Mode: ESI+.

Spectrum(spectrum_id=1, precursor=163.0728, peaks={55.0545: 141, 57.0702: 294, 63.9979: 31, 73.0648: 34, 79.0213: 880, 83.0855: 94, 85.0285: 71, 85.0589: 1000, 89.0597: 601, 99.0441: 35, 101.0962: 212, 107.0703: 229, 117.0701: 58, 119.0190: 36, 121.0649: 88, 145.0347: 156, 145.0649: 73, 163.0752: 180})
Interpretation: Likely formula C10H10O2 ([M+H]+, ion C10H11O2+). Some main peaks are unassigned, so the spectrum may be mixed. tR 5.7 min.

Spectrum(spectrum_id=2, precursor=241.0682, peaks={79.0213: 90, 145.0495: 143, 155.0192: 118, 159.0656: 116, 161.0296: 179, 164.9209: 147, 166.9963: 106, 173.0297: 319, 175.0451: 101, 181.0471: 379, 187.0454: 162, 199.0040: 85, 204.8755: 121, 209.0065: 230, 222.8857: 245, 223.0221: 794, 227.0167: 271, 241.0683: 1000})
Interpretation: Mass differences fit C2H4O2 to 181.0471. Composition C9H14NaO6+; not identified further. tR 5.5 min.

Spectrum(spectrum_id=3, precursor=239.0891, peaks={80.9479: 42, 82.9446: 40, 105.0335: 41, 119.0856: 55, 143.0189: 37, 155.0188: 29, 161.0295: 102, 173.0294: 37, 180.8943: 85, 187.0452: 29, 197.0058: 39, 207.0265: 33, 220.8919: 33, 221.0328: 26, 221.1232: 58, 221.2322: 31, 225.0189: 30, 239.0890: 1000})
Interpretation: Best ion formula, uncertain: C10H16NaO5+. This ion alone may not settle the call. tR 5.6 min.

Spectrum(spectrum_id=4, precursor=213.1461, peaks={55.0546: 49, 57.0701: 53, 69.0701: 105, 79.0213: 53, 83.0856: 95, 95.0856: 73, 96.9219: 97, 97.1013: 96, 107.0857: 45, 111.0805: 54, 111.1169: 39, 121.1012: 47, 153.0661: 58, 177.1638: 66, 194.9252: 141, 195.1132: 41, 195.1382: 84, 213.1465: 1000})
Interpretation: Best ion formula, uncertain: C10H22NaO3+. This ion alone may not settle the call. tR 5.7 min.

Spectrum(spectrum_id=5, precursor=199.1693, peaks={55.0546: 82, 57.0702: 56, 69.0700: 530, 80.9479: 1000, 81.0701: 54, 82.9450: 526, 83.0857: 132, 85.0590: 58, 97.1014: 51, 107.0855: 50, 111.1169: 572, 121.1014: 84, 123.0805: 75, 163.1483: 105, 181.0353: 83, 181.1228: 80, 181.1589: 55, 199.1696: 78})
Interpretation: Mass differences fit 2 H2O to 163.1483. Composition C12H23O2+; not identified further. tR 5.5 min.

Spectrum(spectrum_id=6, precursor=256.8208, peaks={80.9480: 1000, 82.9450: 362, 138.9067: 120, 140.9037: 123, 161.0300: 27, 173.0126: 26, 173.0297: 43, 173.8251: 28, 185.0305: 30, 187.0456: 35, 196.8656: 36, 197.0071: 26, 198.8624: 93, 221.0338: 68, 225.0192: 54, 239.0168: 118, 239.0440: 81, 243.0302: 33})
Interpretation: Likely inorganic or metal-containing ion. (p = 0.80). tR 5.6 min.

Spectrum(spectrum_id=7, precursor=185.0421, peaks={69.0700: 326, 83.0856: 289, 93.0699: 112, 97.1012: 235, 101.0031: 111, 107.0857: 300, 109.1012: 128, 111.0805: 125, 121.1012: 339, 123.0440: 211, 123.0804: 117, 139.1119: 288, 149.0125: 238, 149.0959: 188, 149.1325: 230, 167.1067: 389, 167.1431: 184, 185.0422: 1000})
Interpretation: Composition C6H10NaO5+; not identified further. tR 5.6 min.

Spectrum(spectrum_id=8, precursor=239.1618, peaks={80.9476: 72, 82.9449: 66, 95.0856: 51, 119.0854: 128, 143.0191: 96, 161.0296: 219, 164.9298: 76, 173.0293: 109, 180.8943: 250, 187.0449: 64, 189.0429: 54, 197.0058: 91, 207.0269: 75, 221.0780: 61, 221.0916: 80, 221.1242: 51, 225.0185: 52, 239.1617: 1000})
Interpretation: Best ion formula, uncertain: C12H24NaO3+. This ion alone may not settle the call. tR 5.5 min.

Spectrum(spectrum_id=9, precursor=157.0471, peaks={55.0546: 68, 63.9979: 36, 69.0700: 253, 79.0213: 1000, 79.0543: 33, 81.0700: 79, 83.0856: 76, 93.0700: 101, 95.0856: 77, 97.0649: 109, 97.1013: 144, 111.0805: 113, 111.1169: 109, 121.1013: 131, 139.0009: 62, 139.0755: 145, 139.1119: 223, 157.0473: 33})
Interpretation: Best ion formula, uncertain: C5H10NaO4+. Some main peaks are unassigned, so the spectrum may be mixed. tR 5.7 min.

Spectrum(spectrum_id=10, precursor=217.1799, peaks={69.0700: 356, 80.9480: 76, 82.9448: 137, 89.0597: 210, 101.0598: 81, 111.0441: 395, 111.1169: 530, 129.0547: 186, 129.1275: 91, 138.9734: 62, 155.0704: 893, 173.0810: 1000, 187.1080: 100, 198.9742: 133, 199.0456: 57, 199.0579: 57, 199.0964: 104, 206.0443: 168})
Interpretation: Likely formula C12H24O3 ([M+H]+, ion C12H25O3+). tR 5.7 min.

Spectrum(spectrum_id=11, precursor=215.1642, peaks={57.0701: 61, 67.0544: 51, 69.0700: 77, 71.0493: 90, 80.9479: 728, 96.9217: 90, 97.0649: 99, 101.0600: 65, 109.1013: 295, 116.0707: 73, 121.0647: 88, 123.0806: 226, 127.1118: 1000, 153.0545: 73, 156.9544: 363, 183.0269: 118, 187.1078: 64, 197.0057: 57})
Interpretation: Best ion formula, uncertain: C12H23O3+. tR 5.7 min.

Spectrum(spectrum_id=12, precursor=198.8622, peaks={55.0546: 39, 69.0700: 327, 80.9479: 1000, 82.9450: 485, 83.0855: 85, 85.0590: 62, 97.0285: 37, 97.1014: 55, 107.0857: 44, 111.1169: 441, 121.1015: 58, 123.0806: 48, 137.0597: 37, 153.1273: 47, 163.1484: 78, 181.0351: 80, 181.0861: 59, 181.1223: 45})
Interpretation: Not annotated. tR 5.7 min.

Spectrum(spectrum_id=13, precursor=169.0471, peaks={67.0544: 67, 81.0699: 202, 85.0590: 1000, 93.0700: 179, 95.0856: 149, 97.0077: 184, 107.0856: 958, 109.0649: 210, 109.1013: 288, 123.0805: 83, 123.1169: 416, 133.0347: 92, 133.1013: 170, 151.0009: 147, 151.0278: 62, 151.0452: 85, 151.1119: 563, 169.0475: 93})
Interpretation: Best ion formula, uncertain: C6H10NaO4+. Some main peaks are unassigned, so the spectrum may be mixed. tR 5.5 min.

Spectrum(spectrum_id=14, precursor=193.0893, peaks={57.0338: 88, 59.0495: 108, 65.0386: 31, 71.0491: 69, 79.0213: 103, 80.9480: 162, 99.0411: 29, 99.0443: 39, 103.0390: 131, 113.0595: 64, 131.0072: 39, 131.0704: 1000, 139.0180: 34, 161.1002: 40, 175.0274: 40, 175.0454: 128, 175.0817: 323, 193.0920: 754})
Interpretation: Low-mass fragments fit 131.0704 C6H11O3+, 103.0390 C4H7O3+, 71.0491 C4H7O+, 59.0495 C3H7O+, 57.0338 C3H5O+. tR 5.6 min.

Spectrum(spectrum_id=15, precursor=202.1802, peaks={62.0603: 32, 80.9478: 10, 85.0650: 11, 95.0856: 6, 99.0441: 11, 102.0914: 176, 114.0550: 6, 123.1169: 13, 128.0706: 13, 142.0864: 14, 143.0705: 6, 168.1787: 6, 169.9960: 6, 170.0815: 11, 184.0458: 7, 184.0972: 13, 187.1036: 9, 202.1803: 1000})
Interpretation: Best ion formula, uncertain: C11H24NO2+. This ion alone may not settle the call. (p = 0.88). tR 5.6 min.

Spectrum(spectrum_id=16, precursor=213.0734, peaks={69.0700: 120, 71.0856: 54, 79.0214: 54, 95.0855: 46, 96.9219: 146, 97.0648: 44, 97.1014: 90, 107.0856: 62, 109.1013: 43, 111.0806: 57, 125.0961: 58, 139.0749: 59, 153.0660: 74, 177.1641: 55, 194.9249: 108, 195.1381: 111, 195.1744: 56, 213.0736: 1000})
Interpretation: Best ion formula, uncertain: C8H14NaO5+. tR 5.6 min.

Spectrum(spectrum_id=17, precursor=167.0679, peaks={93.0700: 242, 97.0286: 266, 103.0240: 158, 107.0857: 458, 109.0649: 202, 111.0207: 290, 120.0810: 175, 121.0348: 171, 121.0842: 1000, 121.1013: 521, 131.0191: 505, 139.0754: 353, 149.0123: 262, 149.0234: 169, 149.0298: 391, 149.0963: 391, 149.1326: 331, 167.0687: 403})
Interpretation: Low-mass fragments fit 97.0286 C5H5O2+. tR 5.7 min.

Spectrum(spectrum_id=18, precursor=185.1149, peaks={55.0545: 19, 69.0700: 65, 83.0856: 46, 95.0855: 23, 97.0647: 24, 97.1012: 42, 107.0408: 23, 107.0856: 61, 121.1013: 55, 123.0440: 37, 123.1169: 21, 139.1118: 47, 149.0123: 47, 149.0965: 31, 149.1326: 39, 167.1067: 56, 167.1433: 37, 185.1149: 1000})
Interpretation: Best ion formula, uncertain: C8H18NaO3+. This scan alone may not settle the call. tR 5.6 min.

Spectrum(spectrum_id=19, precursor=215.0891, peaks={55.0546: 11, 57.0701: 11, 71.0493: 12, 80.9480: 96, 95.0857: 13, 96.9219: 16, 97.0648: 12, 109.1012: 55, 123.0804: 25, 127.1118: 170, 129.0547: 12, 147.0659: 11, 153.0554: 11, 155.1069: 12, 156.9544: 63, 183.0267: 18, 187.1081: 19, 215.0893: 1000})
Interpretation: Best ion formula, uncertain: C8H16NaO5+. The call may need more than this one scan. (p = 0.74). tR 5.5 min.

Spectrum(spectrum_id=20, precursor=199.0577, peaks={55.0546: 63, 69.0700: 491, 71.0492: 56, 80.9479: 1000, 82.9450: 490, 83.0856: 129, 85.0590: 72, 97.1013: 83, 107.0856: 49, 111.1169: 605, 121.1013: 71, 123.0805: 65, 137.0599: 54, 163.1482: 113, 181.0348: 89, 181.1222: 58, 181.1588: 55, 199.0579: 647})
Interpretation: Best ion formula, uncertain: C7H12NaO5+. Some main peaks are unassigned, so the spectrum may be mixed. tR 5.6 min.

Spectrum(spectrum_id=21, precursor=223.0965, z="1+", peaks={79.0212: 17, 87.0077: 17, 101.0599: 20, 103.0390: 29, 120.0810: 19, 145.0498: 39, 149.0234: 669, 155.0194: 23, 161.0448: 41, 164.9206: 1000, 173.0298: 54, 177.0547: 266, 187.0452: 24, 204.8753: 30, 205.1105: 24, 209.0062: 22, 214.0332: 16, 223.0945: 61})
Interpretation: Mass differences fit C2H6O to 177.0547. Composition C12H15O4+; not identified further. Some main peaks are unassigned, so the spectrum may be mixed. tR 5.6 min.

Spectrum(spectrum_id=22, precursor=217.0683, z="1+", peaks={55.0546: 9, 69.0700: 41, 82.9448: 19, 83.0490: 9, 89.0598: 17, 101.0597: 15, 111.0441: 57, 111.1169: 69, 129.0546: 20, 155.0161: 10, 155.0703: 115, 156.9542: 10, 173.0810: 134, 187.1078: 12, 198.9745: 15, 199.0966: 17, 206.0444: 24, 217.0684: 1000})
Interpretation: Best ion formula, uncertain: C7H14NaO6+. May be an in-source fragment. tR 5.7 min.

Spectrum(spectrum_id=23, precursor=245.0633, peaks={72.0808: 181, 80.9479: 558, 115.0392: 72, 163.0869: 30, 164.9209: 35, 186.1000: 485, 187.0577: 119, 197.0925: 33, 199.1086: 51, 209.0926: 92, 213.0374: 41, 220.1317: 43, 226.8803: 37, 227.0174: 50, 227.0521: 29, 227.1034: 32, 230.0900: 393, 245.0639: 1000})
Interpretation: Low-mass fragments fit 115.0392 C5H7O3+. tR 5.6 min.

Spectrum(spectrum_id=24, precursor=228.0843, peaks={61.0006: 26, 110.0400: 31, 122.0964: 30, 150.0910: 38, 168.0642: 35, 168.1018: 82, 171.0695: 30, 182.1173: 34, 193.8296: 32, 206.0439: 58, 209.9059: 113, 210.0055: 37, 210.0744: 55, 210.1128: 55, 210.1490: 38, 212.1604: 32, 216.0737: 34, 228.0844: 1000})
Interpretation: Mass differences fit H2O to 210.0744, C2H4O2 to 168.0642. Best ion formula, uncertain: C8H15NNaO5+. The call may need more than this one scan. tR 5.6 min.

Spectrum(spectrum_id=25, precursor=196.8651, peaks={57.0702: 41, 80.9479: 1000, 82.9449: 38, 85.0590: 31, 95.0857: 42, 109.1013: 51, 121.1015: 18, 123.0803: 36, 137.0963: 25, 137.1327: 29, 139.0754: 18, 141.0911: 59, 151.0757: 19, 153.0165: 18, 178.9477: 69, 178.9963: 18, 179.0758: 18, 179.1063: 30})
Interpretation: Unknown. tR 5.6 min.

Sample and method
Source given for the study: environmental samples
Preparation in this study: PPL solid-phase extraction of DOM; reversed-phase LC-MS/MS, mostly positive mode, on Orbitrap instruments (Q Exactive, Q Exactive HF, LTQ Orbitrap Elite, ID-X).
Sample metadata: extract: PPL solid-phase extraction; method: laboratory 24; material: algae extract 5% in marine DOM
Title: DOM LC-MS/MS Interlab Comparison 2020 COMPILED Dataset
